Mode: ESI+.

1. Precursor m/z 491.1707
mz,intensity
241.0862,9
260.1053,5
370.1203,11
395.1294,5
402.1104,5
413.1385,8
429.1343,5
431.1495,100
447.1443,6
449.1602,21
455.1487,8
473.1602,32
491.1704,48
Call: Precursor loses H2O to 473.1602, C2H2O to 449.1602, C2H4O2 to 431.1495. Fragment formulas: 473.1602 C28H25O7+, 449.1602 C26H25O7+, 431.1495 C26H23O6+. C28H27O8+; most likely C28H26O8 as [M+H]+. No structure assigned. Retention time: 4.9 min.

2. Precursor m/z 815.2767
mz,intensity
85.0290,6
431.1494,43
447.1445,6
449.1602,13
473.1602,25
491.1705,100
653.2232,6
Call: Precursor loses C12H20O10 to 491.1705. Best ion formula, uncertain: C38H48NaO18+. A better scan would help confirm this. Retention time: 4.9 min.

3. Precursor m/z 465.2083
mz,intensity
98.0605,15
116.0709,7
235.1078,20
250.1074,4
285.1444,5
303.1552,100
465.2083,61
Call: Precursor loses C6H10O5 to 303.1552. Fragments: 303.1552 C13H23N2O6+, 285.1444 C13H21N2O5+, 250.1074 C13H16NO4+, 235.1078 C12H15N2O3+, 116.0709 C5H10NO2+, 98.0605 C5H8NO+. [M+H]+ of C19H32N2O11; a weak lead is COC1=C(NC(CCC(N)=O)COC2OC(CO)C(O)C(O)C2O)CC(O)(CO)CC1=O or something close to it. Retention time: 1.9 min.
Chance of each structure for C19H32N2O11 [M+H]+: COC1=C(NC(CCC(N)=O)COC2OC(CO)C(O)C(O)C2O)CC(O)(CO)CC1=O 38%; COC1=C(NC(CCC(N)=O)COC2C(CO)OC(O)C(O)C2O)CC(O)(CO)CC1=O 18%; COC1=C(NC(CO)CCC(N)=O)CC(CO)(OC2C(CO)OC(O)C(O)C2O)CC1=O 3%; none of these 41%

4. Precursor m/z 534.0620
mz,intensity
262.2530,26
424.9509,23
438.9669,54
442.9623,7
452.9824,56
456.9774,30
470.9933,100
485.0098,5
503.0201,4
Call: Likely inorganic or metal-containing ion. Retention time: 7.4 min.

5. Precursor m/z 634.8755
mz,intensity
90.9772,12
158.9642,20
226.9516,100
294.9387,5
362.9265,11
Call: Likely inorganic or metal-containing ion. Retention time: 1.8 min.

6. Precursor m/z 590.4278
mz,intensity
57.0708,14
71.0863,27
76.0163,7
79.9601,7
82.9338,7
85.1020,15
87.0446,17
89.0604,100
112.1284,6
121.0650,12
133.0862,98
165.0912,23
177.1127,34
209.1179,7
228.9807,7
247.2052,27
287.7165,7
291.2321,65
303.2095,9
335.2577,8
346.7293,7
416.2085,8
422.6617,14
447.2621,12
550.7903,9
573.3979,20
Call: Fragment formulas: 291.2321 C19H31O2+, 247.2052 C17H27O+, 165.0912 C10H13O2+, 71.0863 C5H11+. [M+NH4]+ of C31H56O9; a weak lead is CCCCCCCCCc1ccc(OCCOCCOCCOCCOCCOCCOCCOCCO)cc1 or something close to it. Class: Phenol ethers. Retention time: 6.9 min.
Chance of each structure for C31H56O9 [M+NH4]+: CCCCCCCCCc1ccc(OCCOCCOCCOCCOCCOCCOCCOCCO)cc1 42%; CCCCCCC(C)(C)c1ccc(OCCOCCOCCOCCOCCOCCOCCOCCO)cc1 7%; CCC(C)CCC(CC)c1ccc(OCCOCCOCCOCCOCCOCCOCCOCCO)cc1 3%; none of these 48%

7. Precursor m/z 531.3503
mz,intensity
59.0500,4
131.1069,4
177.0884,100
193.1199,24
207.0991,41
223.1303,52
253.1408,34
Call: Ranked ion formulas (unconfirmed): C26H52NaO9+ 0.30. Retention time: 7.5 min.

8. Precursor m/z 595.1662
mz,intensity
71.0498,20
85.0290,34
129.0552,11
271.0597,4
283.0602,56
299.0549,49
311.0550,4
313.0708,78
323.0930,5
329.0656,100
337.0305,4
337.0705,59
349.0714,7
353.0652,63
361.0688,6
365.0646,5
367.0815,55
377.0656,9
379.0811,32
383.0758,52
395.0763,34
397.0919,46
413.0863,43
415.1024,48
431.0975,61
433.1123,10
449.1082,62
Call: Precursor loses C6H10O4 to 449.1082, C6H10O5 to 433.1123, C6H12O6 to 415.1024. The ion is C27H31O15+. A better scan would help confirm this. Retention time: 4.0 min.

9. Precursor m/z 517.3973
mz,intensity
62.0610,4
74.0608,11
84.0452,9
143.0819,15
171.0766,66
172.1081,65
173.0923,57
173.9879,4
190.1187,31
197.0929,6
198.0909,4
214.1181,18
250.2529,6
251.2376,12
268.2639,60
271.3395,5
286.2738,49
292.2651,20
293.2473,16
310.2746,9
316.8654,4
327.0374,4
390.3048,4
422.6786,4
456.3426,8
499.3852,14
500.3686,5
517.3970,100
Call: Peaks explained: 268.2639 C17H34NO+, 173.0923 C7H13N2O3+, 172.1081 C7H14N3O2+, 171.0766 C7H11N2O3+. Best ion formula, uncertain: C26H53N4O6+. Retention time: 6.5 min.

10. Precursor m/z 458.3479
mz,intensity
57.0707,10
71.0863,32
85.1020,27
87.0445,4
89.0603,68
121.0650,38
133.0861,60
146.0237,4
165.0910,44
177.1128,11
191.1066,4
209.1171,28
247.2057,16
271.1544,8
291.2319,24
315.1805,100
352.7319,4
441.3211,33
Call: Precursor loses NH3 to 441.3211. Fragment formulas: 315.1805 C16H27O6+, 165.0910 C10H13O2+. [M+NH4]+ of C25H44O6; a weak lead is CCCCCCCCCc1ccc(OCCOCCOCCOCCOCCO)cc1 or something close to it. Class: Benzene and substituted derivatives. Retention time: 7.4 min.
Chance of each structure for C25H44O6 [M+NH4]+: CCCCCCC(C)(C)c1ccc(OCCOCCOCCOCCOCCO)cc1 28%; CCCCCCCCCc1ccc(OCCOCCOCCOCCOCCO)cc1 14%; none of these 58%

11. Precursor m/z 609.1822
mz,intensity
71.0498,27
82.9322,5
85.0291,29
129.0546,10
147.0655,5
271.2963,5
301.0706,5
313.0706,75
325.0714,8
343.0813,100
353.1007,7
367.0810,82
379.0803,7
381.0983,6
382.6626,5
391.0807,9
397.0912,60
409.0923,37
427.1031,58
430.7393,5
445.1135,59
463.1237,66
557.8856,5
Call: Precursor loses C6H10O4 to 463.1237. Peaks explained: 367.0810 C20H15O7+, 343.0813 C18H15O7+, 313.0706 C17H13O6+. [M+H]+ of C28H32O15; a weak lead is COc1cc(-c2cc(=O)c3c(O)c(C4OC(CO)C(O)C(O)C4OC4OC(C)C(O)C(O)C4O)c(O)cc3o2)ccc1O or something close to it. Class: Flavonoids. Retention time: 4.3 min.
Chance of each structure for C28H32O15 [M+H]+: COc1cc(-c2cc(=O)c3c(O)c(C4OC(CO)C(O)C(O)C4OC4OC(C)C(O)C(O)C4O)c(O)cc3o2)ccc1O 8%; COc1ccc(-c2cc(=O)c3c(O)c(C4OC(CO)C(O)C(O)C4OC4OC(C)C(O)C(O)C4O)c(O)cc3o2)cc1O (in silico) 5%; COc1cc2oc(-c3ccc(O)c(O)c3)cc(=O)c2c(O)c1C1OC(CO)C(O)C(O)C1OC1OC(C)C(O)C(O)C1O 3%; none of these 84%

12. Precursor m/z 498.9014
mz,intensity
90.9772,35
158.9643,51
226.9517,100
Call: Probably not a sample metabolite as such: salt cluster ion, C7H3O10F6Na6+. Retention time: 1.8 min.

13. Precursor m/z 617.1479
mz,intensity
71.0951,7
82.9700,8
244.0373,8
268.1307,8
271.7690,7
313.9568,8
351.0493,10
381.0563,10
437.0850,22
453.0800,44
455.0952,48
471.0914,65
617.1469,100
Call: Precursor loses C6H10O4 to 471.0914, C6H10O5 to 455.0952, C6H12O6 to 437.0850. Assigned ions: 455.0952 C21H20NaO10+, 453.0800 C21H18NaO10+, 437.0850 C21H18NaO9+. Likely 2''-O-rhamnosylisoorietin, CC1OC(OC2C(c3c(O)cc4oc(-c5ccc(O)c(O)c5)cc(=O)c4c3O)OC(CO)C(O)C2O)C(O)C(O)C1O or a close isomer (C27H30O15, [M+Na]+). Retention time: 4.0 min.
Chance of each structure for C27H30O15 [M+Na]+: 2''-O-rhamnosylisoorietin, CC1OC(OC2C(c3c(O)cc4oc(-c5ccc(O)c(O)c5)cc(=O)c4c3O)OC(CO)C(O)C2O)C(O)C(O)C1O 24%; Orientin 2''-O-rhamnoside, CC1OC(OC2C(c3c(O)cc(O)c4c(=O)cc(-c5ccc(O)c(O)c5)oc34)OC(CO)C(O)C2O)C(O)C(O)C1O 6%; CC1OC(OC2C(c3c(O)cc(O)c4c(=O)c(O)c(-c5ccc(O)cc5)oc34)OC(CO)C(O)C2O)C(O)C(O)C1O 3%; none of these 67%

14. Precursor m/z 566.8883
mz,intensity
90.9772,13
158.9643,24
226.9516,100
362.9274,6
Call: Likely inorganic or metal-containing ion. Retention time: 1.8 min.

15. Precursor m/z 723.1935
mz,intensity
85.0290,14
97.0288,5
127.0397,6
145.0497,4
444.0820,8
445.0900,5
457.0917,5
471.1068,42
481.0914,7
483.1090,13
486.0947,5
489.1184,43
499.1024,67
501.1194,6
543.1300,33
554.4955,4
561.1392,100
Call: Precursor loses C6H10O5 to 561.1392, C6H12O6 to 543.1300. Assigned ions: 561.1392 C30H25O11+, 499.1024 C28H19O9+. Best ion formula, uncertain: C36H35O16+. Retention time: 5.4 min.

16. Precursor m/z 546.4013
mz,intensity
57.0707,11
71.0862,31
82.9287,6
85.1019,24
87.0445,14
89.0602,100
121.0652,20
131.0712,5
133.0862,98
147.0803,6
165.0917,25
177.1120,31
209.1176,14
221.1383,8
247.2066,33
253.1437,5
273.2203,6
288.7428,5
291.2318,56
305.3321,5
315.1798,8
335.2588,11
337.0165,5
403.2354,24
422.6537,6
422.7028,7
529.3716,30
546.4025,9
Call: Fragment formulas: 291.2318 C19H31O2+, 247.2066 C17H27O+, 71.0862 C5H11+. [M+NH4]+ of C29H52O8; a weak lead is CCCCCCCCCc1ccc(OCCOCCOCCOCCOCCOCCOCCO)cc1 or something close to it. Class: Benzene and substituted derivatives. Retention time: 7.2 min.
Chance of each structure for C29H52O8 [M+NH4]+: CCCCCCCCCc1ccc(OCCOCCOCCOCCOCCOCCOCCO)cc1 22%; CCCCCCC(C)(C)c1ccc(OCCOCCOCCOCCOCCOCCOCCO)cc1 18%; none of these 60%

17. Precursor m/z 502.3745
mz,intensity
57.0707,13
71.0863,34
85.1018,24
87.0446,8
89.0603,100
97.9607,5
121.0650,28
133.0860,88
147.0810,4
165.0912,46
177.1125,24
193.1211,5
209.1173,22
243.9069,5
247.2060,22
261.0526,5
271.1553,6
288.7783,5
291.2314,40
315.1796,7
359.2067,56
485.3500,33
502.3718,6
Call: Precursor loses NH3 to 485.3500. Fragment formulas: 485.3500 C27H49O7+, 359.2067 C18H31O7+, 165.0912 C10H13O2+, 121.0650 C8H9O+, 85.1018 C6H13+, 71.0863 C5H11+. [M+NH4]+ of C27H48O7; a weak lead is CCCCCCCCCc1ccc(OCCOCCOCCOCCOCCOCCO)cc1 or something close to it. Class: Benzene and substituted derivatives. Retention time: 7.4 min.
Chance of each structure for C27H48O7 [M+NH4]+: CCCCCCC(C)(C)c1ccc(OCCOCCOCCOCCOCCOCCO)cc1 21%; CCCCCCCCCc1ccc(OCCOCCOCCOCCOCCOCCO)cc1 14%; none of these 65%

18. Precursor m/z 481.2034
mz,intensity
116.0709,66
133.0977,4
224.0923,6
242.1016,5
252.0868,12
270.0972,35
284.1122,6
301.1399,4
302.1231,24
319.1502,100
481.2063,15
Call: Precursor loses C6H10O5 to 319.1502. Fragment formulas: 319.1502 C13H23N2O7+, 270.0972 C12H16NO6+, 116.0709 C5H10NO2+. Best ion formula, uncertain: C19H33N2O12+. Retention time: 1.9 min.

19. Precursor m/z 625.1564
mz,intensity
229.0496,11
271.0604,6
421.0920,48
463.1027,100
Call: Precursor loses C6H10O5 to 463.1027. Assigned ions: 463.1027 C25H19O9+, 421.0920 C23H17O8+, 229.0496 C13H9O4+. Best ion formula, uncertain: C31H29O14+. Retention time: 5.2 min.

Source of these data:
Species: Phlox paniculata
Instrument: Orbitrap Fusion
Material: flower
Setting: botanical garden, adult live plants
Study: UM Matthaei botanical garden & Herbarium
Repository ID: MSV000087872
